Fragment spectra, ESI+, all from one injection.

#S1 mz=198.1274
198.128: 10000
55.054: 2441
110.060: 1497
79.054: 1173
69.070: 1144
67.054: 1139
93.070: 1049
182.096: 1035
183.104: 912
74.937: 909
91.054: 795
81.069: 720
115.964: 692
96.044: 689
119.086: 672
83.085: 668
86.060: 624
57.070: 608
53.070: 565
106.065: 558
Best ion formula, uncertain: C14H16N+. It comes off at 975 s.
Peak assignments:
  198.128: C14H16N+ (precursor)
  183.104: C13H13N+•
  182.096: C13H12N+ (CH4 lost)
  119.086: C9H11+ (C5H5N lost)
  106.065: C7H8N+ (C7H8 lost)
  93.070: C7H9+ (C7H7N lost)
  91.054: C7H7+ (C7H9N lost)
  83.085: C6H11+ (C8H5N lost)
  81.069: C6H9+ (C8H7N lost)
  79.054: C6H7+ (C8H9N lost)
  69.070: C5H9+ (C9H7N lost)
  67.054: C5H7+ (C9H9N lost)
  57.070: C4H9+ (C10H7N lost)
  55.054: C4H7+ (C10H9N lost)

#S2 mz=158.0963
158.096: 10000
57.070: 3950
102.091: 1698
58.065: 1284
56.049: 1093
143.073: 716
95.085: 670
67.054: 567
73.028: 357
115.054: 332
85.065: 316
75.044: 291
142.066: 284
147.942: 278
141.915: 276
Best ion formula, uncertain: C11H12N+. It comes off at 975 s.

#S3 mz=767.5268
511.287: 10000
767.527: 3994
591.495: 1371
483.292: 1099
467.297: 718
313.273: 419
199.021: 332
Ion C41H76NaO11+, likely [M+Na]+ of C41H76O11; structure open. Class: Fatty Acyls. It comes off at 981 s.
Chance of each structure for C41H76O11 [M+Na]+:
  CCCCCCCCCCCCCCCC(=O)OCC(COC1OC(C(=O)O)C(O)C(O)C1O)OC(=O)CCCCCCCCCCCCCCC (0.30)
  none of these (0.70)
Peak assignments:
  767.527: C41H76NaO11+ (precursor)
  591.495: C35H68NaO5+ (C6H8O6 lost)
  511.287: C25H44NaO9+
  483.292: C24H44NaO8+
  467.297: C24H44NaO7+
  313.273: C19H37O3+

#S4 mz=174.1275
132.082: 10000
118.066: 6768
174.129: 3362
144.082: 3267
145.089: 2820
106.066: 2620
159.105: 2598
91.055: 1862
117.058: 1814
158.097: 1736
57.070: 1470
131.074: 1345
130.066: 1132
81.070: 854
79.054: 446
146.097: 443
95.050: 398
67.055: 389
Mass differences fit C4H8 to 118.066, C5H8 to 106.066. By mass alone: 91.055 C7H7+, 81.070 C6H9+, 57.070 C4H9+. Commonly read as 91.055 (benzyl or tropylium), though other structures fit. It comes off at 983 s.

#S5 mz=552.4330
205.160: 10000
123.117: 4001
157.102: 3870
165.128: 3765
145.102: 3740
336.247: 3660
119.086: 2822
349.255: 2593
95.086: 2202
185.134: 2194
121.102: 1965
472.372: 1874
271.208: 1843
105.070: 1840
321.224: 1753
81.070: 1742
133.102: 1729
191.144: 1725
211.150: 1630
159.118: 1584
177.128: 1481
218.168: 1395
By mass alone: 105.070 C8H9+, 95.086 C7H11+, 81.070 C6H9+. It comes off at 987 s.

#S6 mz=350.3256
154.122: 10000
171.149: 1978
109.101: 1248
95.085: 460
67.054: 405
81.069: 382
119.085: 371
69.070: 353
By mass alone: 109.101 C8H13+. It comes off at 988 s.

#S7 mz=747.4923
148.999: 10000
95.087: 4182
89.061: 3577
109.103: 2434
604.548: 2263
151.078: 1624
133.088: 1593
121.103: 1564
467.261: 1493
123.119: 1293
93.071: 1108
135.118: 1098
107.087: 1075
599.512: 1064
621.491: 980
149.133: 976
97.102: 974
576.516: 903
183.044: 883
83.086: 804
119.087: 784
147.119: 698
Composition C41H73NaO8P+; not identified further. Another ion of the same compound would help confirm this. It comes off at 997 s.

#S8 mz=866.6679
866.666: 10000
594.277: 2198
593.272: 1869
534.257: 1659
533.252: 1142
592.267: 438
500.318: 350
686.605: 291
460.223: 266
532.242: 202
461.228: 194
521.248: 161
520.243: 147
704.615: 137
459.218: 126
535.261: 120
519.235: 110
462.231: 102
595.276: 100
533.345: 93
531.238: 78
Composition C48H93NNaO10+; not identified further. Another ion of the same compound would help confirm this. It comes off at 1006 s.

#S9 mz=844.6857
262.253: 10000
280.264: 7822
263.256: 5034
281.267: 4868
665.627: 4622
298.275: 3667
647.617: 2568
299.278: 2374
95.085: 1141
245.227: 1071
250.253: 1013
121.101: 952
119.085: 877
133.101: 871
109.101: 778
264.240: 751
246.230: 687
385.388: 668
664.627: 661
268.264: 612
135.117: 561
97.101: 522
Ion C48H94NO10+, likely [M+H]+ of C48H93NO10; structure open. A better scan would help confirm this. It comes off at 1007 s.
Peak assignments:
  298.275: C18H36NO2+
  280.264: C18H34NO+
  262.253: C18H32N+
  250.253: C17H32N+
  245.227: C18H29+
  135.117: C10H15+
  133.101: C10H13+
  121.101: C9H13+
  119.085: C9H11+
  109.101: C8H13+
  97.101: C7H13+
  95.085: C7H11+

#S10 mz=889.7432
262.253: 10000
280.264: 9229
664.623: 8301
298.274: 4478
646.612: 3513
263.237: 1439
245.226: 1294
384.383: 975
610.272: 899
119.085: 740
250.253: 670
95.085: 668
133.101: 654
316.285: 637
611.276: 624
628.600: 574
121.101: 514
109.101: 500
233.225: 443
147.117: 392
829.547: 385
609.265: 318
By mass alone: 133.101 C10H13+, 121.101 C9H13+, 119.085 C9H11+, 95.085 C7H11+. It comes off at 1009 s.

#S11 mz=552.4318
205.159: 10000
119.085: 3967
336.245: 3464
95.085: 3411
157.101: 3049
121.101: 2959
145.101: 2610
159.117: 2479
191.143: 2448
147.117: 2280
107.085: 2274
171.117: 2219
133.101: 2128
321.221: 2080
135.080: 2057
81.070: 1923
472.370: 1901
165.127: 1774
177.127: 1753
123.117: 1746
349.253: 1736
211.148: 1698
By mass alone: 171.117 C13H15+, 165.127 C11H17O+, 159.117 C12H15+, 157.101 C12H13+, 147.117 C11H15+, 145.101 C11H13+, 135.080 C9H11O+, 133.101 C10H13+, 123.117 C9H15+, 121.101 C9H13+, 119.085 C9H11+, 107.085 C8H11+, 95.085 C7H11+, 81.070 C6H9+. It comes off at 1019 s.

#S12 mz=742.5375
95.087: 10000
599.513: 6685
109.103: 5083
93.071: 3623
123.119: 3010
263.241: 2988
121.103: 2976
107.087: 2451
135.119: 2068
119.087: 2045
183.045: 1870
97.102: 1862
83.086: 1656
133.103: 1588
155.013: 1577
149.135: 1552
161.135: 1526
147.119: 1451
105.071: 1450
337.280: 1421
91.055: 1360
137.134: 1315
Composition C41H77NO8P+; not identified further. It comes off at 1019 s.

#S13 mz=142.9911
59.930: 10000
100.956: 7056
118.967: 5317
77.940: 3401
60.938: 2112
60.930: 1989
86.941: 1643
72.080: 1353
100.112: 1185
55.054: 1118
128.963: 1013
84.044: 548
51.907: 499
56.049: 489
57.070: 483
Likely inorganic or metal-containing ion. It comes off at 1034 s.

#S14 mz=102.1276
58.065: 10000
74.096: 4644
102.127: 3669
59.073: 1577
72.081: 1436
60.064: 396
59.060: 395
Likely Triethylamine, CCN(CC)CC (C6H15N, [M+H]+). It comes off at 1035 s.
Chance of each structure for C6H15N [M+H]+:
  Triethylamine, CCN(CC)CC (0.81)
  none of these (0.19)
Peak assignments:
  102.127: C6H16N+ (precursor)
  74.096: C4H12N+ (C2H4 lost)
  72.081: C4H10N+ (C2H6 lost)
  58.065: C3H8N+ (C3H8 lost)

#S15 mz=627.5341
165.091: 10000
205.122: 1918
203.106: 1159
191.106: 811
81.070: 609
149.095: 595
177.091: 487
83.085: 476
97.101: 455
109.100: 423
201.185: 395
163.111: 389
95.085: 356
Best ion formula, uncertain: C41H71O4+. It comes off at 1041 s.
Peak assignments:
  205.122: C13H17O2+
  203.106: C13H15O2+
  191.106: C12H15O2+
  177.091: C11H13O2+
  165.091: C10H13O2+
  149.095: C10H13O+
  109.100: C8H13+
  97.101: C7H13+
  83.085: C6H11+
  81.070: C6H9+

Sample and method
Organism or sample type: Piper
Mass spectrometer: Orbitrap ID-X
Preparation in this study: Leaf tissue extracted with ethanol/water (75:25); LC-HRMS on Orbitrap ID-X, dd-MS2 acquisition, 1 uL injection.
Run details: method: LC-HRMS Orbitrap ID-X, dd-MS2, 1 uL injection; extract: ethanol/water 75:25; material: leaf
Data set: Piper Plants LC-HRMS Screening
